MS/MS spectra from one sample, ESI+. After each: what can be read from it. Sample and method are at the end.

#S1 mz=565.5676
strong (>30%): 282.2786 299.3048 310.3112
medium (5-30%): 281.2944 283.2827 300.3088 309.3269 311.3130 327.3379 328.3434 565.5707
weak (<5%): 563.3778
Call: Ion formula probably C36H73N2O2+. The call may need more than this one scan. RT = 566 s

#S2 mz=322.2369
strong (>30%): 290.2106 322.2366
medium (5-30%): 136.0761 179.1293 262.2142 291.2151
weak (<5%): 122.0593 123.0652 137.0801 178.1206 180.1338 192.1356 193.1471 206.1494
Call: Mass differences fit CH4O to 290.2106, C2H4O2 to 262.2142. Likely formula C19H31NO3 ([M+H]+, ion C19H32NO3+). This scan alone may not settle the call. Confidence 0.91. RT = 288 s.
Possible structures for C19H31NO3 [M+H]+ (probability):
  Penicolinate D, COC(=O)c1ccc(CCCCCCCCCCC(C)O)cn1 0.09
  CCCCCCCCC1CCC(O)c2[nH]c(C)c(OC)c(=O)c21 0.03
  other 0.88

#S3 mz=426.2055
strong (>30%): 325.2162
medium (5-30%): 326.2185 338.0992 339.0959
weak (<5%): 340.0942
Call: Formula candidates: C20H32N3O5S+ (61% of fragment height). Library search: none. RT = 493 s

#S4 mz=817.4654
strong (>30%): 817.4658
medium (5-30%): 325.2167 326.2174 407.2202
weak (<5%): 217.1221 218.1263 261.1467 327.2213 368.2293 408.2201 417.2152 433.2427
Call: Ion formula probably C50H66NaO8+. This scan alone may not settle the call. RT = 494 s

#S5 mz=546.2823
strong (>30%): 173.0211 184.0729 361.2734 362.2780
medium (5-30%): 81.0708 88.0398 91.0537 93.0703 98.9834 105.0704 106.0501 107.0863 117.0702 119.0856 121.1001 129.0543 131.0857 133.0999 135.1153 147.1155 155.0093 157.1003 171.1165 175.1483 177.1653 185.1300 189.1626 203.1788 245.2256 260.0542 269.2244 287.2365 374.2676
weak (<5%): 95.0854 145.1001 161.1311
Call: Peaks explained: 361.2734 C23H37O3+, 184.0729 C5H15NO4P+. A weak lead: LPS 20:4, C26H44NO9P, [M+H]+. Confidence 0.58. RT = 373 s

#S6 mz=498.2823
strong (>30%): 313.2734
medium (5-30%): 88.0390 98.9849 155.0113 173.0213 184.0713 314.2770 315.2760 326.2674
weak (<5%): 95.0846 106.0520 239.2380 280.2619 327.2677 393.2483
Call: Main product ions: 326.2674 C19H36NO3+, 313.2734 C19H37O3+, 280.2619 C18H34NO+, 95.0846 C7H11+, 88.0390 C3H6NO2+. Probably LPS 16:0, C22H44NO9P, as [M+H]+. Confidence 0.76. RT = 383 s

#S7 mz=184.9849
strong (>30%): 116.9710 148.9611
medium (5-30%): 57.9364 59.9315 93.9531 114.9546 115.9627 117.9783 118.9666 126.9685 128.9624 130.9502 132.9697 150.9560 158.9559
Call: Reads as inorganic or metal-containing ion. Confidence 0.80. RT = 637 s

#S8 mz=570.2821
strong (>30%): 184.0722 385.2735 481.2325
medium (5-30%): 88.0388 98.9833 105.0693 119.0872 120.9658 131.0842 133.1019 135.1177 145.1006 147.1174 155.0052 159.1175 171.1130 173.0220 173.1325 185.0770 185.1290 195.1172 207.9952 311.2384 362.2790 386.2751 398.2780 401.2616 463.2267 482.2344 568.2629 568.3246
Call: Peaks explained: 481.2325 C25H38O7P+, 385.2735 C25H37O3+, 184.0722 C5H15NO4P+, 131.0842 C10H11+, 98.9833 H4O4P+, 88.0388 C3H6NO2+. Probably LPS 22:6, C28H44NO9P, as [M+H]+. Confidence 0.80. RT = 374 s

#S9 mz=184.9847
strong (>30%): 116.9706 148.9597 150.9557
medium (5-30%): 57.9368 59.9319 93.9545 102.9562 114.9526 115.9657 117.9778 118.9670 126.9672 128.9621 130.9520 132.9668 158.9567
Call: Reads as inorganic or metal-containing ion. Confidence 0.80. RT = 670 s

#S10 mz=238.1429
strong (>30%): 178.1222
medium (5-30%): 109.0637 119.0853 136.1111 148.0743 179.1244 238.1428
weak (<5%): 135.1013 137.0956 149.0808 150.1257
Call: Mass differences fit C2H4O2 to 178.1222. Fragment formulas: 178.1222 C11H16NO+, 148.0743 C9H10NO+, 136.1111 C9H14N+. Likely formula C13H19NO3 ([M+H]+, ion C13H20NO3+). Confidence 0.86. RT = 295 s

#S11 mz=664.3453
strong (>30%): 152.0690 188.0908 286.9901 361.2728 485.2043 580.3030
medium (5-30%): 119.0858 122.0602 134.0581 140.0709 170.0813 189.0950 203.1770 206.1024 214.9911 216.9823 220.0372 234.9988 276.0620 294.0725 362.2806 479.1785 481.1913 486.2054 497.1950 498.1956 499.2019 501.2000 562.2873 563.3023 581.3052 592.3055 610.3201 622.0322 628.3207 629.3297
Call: Mass differences fit 2 H2O to 628.3207. Likely formula C31H54NO12P ([M+H]+, ion C31H55NO12P+). Confidence 0.79. RT = 369 s.
Possible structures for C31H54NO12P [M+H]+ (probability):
  CCCCCC=CCC=CCC=CCC=CCCCC(=O)OC(CO)COP(=O)(O)OCCNCC1(O)OCC(O)C(O)C1O (in silico) 0.13
  CCCCCC=CCC=CCC=CCC=CCCCC(=O)OCC(O)COP(=O)(O)OCCNCC1(O)OCC(O)C(O)C1O (in silico) 0.06
  other 0.81

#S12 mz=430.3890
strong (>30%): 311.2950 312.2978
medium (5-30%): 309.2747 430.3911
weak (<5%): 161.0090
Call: Ion formula probably C25H52NO4+. This scan alone may not settle the call. RT = 459 s

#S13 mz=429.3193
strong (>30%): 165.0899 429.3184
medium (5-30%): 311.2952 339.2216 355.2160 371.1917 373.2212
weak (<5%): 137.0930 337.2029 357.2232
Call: Ion formula probably C24H45O6+. This scan alone may not settle the call. Confidence 0.68. RT = 444 s

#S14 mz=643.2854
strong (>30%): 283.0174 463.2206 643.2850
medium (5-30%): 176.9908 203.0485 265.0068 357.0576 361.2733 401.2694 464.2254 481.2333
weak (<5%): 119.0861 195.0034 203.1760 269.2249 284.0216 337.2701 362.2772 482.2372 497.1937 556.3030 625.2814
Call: Mass differences fit C6H10O5 to 481.2333, C6H12O6 to 463.2206. Fragments: 481.2333 C25H38O7P+, 463.2206 C23H37NaO6P+, 361.2733 C23H37O3+, 283.0174 C6H13NaO9P+, 265.0068 C6H11NaO8P+, 176.9908 C3H7NaO5P+. A weak lead: LPI 20:4, C29H49O12P, [M+Na]+. Confidence 0.57. RT = 369 s

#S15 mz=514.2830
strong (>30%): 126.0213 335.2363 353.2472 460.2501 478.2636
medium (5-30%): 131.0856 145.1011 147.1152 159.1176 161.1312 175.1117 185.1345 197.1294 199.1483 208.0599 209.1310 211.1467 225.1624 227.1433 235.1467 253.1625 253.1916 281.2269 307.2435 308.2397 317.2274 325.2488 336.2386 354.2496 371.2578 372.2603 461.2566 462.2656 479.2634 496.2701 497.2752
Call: Mass differences fit H2O to 496.2701, 3 H2O to 460.2501. Assigned ions: 460.2501 C26H38NO4S+, 353.2472 C24H33O2+, 335.2363 C24H31O+, 126.0213 C2H8NO3S+. Tentatively 7-oxo-taurodeoxycholate, CC(CCC(=O)NCCS(=O)(=O)O)C1CCC2C3C(=O)CC4CC(O)CCC4(C)C3CC(O)C12C (C26H43NO7S, [M+H]+). Confidence 0.69. RT = 247 s.
Possible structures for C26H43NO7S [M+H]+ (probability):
  7-oxo-taurodeoxycholate, CC(CCC(=O)NCCS(=O)(=O)O)C1CCC2C3C(=O)CC4CC(O)CCC4(C)C3CC(O)C12C 0.69
  other 0.31

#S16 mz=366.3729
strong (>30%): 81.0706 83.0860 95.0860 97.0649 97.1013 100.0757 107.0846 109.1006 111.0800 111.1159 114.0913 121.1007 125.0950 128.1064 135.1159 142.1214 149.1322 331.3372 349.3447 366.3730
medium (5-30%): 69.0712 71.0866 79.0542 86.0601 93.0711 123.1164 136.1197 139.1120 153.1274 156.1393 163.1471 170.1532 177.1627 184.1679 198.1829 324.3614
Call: Mass differences fit NH3 to 349.3447, C2H2O to 324.3614. Main product ions: 149.1322 C11H17+, 135.1159 C10H15+, 97.1013 C7H13+, 83.0860 C6H11+. A weak lead: FA 24:1 amide, C24H47NO, [M+H]+. Confidence 0.54. RT = 589 s

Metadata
Source: Mus musculus
Instrument: impact
Study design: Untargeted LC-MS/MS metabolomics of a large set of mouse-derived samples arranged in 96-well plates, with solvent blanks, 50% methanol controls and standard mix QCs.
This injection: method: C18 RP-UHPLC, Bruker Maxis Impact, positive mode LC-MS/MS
Keywords: GNPS, Metabolomics, mus musculus
MassIVE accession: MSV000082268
